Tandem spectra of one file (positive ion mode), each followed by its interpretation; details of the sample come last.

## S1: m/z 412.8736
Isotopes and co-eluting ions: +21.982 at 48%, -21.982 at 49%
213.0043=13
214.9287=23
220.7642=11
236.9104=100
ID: Likely inorganic or metal-containing ion. Elutes at 17.1 min. Energy setting: 40.

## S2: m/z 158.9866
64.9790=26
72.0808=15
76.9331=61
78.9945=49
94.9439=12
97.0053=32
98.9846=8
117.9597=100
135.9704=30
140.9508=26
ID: Likely inorganic or metal-containing ion. The spectrum may be mixed. Elutes at 17.1 min. Energy setting: 40.

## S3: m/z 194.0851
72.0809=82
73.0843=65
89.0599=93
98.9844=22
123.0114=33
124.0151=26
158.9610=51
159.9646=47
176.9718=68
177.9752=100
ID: Composition C7H16NO3S+; not identified further. This ion alone may not settle the call. Much of the strong signal is not assigned to this ion. The spectrum may be mixed. Elutes at 17.1 min. Energy setting: 40.

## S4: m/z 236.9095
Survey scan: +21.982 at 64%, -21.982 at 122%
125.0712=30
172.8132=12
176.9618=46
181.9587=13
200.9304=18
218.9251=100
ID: Ion formula probably CH5KNaO6P2+. This ion alone may not settle the call. Elutes at 17.1 min. Energy setting: 40.

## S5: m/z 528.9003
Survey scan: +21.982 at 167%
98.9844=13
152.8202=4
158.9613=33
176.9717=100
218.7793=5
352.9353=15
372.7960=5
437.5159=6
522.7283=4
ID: Likely inorganic or metal-containing ion. Elutes at 17.1 min. Energy setting: 40.

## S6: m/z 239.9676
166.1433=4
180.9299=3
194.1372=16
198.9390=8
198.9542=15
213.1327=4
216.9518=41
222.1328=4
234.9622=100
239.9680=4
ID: Likely inorganic or metal-containing ion. The spectrum may be mixed. Elutes at 17.1 min. Energy setting: 40.

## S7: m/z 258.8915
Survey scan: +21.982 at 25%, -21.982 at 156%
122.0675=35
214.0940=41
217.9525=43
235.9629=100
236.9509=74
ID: Likely inorganic or metal-containing ion. Elutes at 17.2 min. Energy setting: 40.

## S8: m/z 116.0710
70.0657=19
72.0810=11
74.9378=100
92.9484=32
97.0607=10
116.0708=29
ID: Likely formula C5H9NO2 ([M+H]+, ion C5H10NO2+). Much of the strong signal is not assigned to this ion. The spectrum may be mixed. Elutes at 17.2 min. Energy setting: 40.

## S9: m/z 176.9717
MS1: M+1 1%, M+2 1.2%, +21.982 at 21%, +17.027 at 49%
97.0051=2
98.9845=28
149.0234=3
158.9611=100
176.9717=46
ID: Tentatively Medronic acid, O=P(O)(O)CP(=O)(O)O or a related isomer (CH6O6P2, [M+H]+). Likely class: Organic phosphonic acids and derivatives. Elutes at 17.2 min. Energy setting: 40.
Chance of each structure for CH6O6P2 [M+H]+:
Medronic acid, O=P(O)(O)CP(=O)(O)O (0.47)
other (0.53)
Peaks:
m/z 176.9717 precursor
m/z 158.9611 CH5O5P2+ loss of H2O

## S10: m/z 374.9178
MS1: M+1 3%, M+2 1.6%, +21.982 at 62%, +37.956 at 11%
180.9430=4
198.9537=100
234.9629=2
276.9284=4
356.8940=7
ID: Likely inorganic or metal-containing ion. Elutes at 17.2 min. Energy setting: 40.

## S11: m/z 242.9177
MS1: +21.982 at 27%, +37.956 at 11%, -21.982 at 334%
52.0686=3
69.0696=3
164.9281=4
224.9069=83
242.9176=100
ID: Likely inorganic or metal-containing ion. Elutes at 17.2 min. Energy setting: 40.

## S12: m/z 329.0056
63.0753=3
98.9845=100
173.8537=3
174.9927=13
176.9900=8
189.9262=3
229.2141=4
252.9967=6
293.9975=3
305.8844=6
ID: Ion formula probably C9H19Cl3O4P+. The selected precursor is its M+2 isotope peak. Elutes at 17.2 min. Energy setting: 40.

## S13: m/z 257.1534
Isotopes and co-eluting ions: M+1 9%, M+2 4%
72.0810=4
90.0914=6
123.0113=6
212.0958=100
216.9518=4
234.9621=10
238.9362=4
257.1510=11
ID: Precursor loses C2H7N to 212.0958. Fragments with one fitting formula: 90.0914 C4H12NO+. Elutes at 17.2 min. Energy setting: 40.

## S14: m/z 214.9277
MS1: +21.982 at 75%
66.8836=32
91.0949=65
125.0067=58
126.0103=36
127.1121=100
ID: Composition CH6KO6P2+; not identified further. This ion alone may not settle the call. Elutes at 17.2 min. Energy setting: 40.

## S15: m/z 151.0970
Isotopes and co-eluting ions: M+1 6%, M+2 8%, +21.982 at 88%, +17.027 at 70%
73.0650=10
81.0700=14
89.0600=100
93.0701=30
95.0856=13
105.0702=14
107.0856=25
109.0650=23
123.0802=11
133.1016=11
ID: Tentatively Triethylene glycol, OCCOCCOCCO or a related isomer (C6H14O4, [M+H]+). Elutes at 17.2 min. Energy setting: 40.

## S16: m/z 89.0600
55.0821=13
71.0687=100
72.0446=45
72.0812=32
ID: Composition C4H9O2+; not identified further. Possibly formed in the source. The spectrum may be mixed. Elutes at 17.2 min. Energy setting: 40.

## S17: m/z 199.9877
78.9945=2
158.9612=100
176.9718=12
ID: Ion formula probably C3H8NO5P2+. Elutes at 17.2 min. Energy setting: 40.
Peaks:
m/z 158.9612 CH5O5P2+ loss of C2H3N

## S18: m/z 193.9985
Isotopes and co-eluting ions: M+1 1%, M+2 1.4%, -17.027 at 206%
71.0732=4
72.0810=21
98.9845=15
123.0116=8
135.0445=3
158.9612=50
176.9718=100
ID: [M+NH4]+ of CH6O6P2, probably Medronic acid, O=P(O)(O)CP(=O)(O)O. Elutes at 17.2 min. Energy setting: 40.
Chance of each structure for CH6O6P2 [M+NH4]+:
Medronic acid, O=P(O)(O)CP(=O)(O)O (0.80)
other (0.20)
Peaks:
m/z 176.9718 CH7O6P2+ loss of NH3
m/z 158.9612 CH5O5P2+ loss of H2O + NH3

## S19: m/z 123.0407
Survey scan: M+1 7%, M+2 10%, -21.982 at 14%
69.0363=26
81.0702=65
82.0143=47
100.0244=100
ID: Probably not a sample metabolite as such: magnesium adduct ion, MgC4H7N2O+. A better scan would help confirm this. Elutes at 17.2 min. Energy setting: 40.

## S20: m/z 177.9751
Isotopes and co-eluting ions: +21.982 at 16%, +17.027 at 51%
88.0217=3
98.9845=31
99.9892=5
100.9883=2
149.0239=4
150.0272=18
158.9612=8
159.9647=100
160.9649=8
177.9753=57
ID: Composition CH7O6P2+; not identified further. The selected precursor is its M+1 isotope peak. Elutes at 17.2 min. Energy setting: 40.

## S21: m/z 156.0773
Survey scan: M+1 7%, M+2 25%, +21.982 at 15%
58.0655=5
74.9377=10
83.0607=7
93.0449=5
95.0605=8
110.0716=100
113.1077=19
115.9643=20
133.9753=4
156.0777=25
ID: [M+H]+ of C6H9N3O2; best candidate, uncertain: histidine, NC(Cc1c[nH]cn1)C(=O)O. Likely class: Carboxylic acids and derivatives. Elutes at 17.2 min. Energy setting: 40.
Chance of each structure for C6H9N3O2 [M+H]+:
histidine, NC(Cc1c[nH]cn1)C(=O)O (0.52)
other (0.48)
Peaks:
m/z 156.0777 precursor
m/z 110.0716 C5H8N3+ loss of CH2O2
m/z 95.0605 C5H7N2+ loss of CH3NO2
m/z 93.0449 C5H5N2+ loss of CH5NO2
m/z 83.0607 C4H7N2+ loss of C2H3NO2
m/z 58.0655 C3H8N+ loss of C3H2N2O2

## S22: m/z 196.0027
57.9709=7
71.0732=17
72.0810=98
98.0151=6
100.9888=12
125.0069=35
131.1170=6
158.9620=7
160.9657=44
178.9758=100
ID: Likely inorganic or metal-containing ion. The spectrum may be mixed. Elutes at 17.2 min. Energy setting: 40.

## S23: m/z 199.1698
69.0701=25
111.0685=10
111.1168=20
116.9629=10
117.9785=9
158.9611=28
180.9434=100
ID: Composition C12H23O2+; not identified further. The spectrum may be mixed. Elutes at 17.2 min. Energy setting: 40.

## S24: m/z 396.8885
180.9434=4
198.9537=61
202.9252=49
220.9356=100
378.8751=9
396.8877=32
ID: Likely inorganic or metal-containing ion. The spectrum may be mixed. Elutes at 17.2 min. Energy setting: 40.

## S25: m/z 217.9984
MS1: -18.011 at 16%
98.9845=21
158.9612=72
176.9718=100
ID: Ion formula probably C3H10NO6P2+. Elutes at 17.2 min. Energy setting: 40.
Peaks:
m/z 176.9718 CH7O6P2+ loss of C2H3N
m/z 158.9612 CH5O5P2+ loss of C2H5NO

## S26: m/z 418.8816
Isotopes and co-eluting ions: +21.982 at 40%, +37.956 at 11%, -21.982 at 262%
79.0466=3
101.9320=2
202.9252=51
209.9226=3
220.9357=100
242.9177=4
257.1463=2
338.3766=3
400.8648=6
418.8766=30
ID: Likely inorganic or metal-containing ion. Elutes at 17.2 min. Energy setting: 40.

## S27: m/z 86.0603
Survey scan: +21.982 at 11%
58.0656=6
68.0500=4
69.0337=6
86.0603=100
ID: Likely formula C4H7NO ([M+H]+, ion C4H8NO+). A better scan would help confirm this. Elutes at 17.2 min. Energy setting: 40.
Chance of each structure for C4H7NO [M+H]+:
2-Pyrrolidinone, OC1=NCCC1 (0.26)
other (0.74)
Peaks:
m/z 86.0603 precursor
m/z 69.0337 C4H5O+ loss of NH3
m/z 68.0500 C4H6N+ loss of H2O
m/z 58.0656 C3H8N+ loss of CO

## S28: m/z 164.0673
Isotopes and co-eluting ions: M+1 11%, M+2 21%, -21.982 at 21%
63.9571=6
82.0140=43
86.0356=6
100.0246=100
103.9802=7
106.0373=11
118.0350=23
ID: Probably not a sample metabolite as such: magnesium adduct ion, MgC6H10N3O+. Elutes at 17.2 min. Energy setting: 40.

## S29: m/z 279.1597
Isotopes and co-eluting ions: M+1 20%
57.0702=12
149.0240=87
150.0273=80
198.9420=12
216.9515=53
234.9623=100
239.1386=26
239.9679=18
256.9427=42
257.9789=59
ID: Composition C16H23O4+; not identified further. Much of the strong signal is not assigned to this ion. Elutes at 17.2 min. Energy setting: 40.

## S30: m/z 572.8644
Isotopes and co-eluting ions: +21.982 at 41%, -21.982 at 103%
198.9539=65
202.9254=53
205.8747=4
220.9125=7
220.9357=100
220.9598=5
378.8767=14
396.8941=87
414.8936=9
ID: Likely inorganic or metal-containing ion. Elutes at 17.2 min. Energy setting: 40.

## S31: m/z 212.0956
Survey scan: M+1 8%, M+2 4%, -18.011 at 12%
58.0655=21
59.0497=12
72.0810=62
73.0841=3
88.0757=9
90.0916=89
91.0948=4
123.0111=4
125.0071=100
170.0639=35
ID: Likely formula C7H17NO4S ([M+H]+, ion C7H18NO4S+). Elutes at 17.2 min. Energy setting: 40.
Chance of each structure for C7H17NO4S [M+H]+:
C[N+](C)(CCO)CCCS(=O)(=O)[O-] (0.34)
CCN(CCO)CCCS(=O)(=O)O (in silico) (0.04)
other (0.62)
Peaks:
m/z 123.0111 C3H7O3S+ loss of C4H11NO
m/z 90.0916 C4H12NO+
m/z 88.0757 C4H10NO+
m/z 72.0810 C4H10N+
m/z 59.0497 C3H7O+
m/z 58.0655 C3H8N+

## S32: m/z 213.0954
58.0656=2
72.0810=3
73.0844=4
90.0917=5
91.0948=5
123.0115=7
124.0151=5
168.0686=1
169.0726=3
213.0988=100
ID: Fragments with one fitting formula: 90.0917 C4H12NO+, 58.0656 C3H8N+. The spectrum may be mixed. Elutes at 17.2 min. Energy setting: 40.

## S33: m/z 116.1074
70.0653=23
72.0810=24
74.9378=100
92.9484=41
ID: Composition C6H14NO+; not identified further. Much of the strong signal is not assigned to this ion. The spectrum may be mixed. Elutes at 17.2 min. Energy setting: 40.

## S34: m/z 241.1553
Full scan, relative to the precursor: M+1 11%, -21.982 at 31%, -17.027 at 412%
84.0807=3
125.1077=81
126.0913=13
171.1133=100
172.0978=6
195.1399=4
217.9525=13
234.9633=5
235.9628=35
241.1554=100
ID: Ion formula probably C12H21N2O3+. Elutes at 17.2 min. Energy setting: 40.
Peaks:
m/z 241.1554 precursor
m/z 172.0978 C8H14NO3+ loss of C4H7N
m/z 171.1133 C8H15N2O2+ loss of C4H6O
m/z 126.0913 C7H12NO+
m/z 125.1077 C7H13N2+

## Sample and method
Instrument: Thermo Q Exactive HF-X Orbitrap
Sample: method: positive ion data-dependent MS/MS; run type: pooled QC; chromatography: HILIC; SeQuant ZIC- pHILIC (150 x 2.1mm,5um); material: Blood (serum)
Data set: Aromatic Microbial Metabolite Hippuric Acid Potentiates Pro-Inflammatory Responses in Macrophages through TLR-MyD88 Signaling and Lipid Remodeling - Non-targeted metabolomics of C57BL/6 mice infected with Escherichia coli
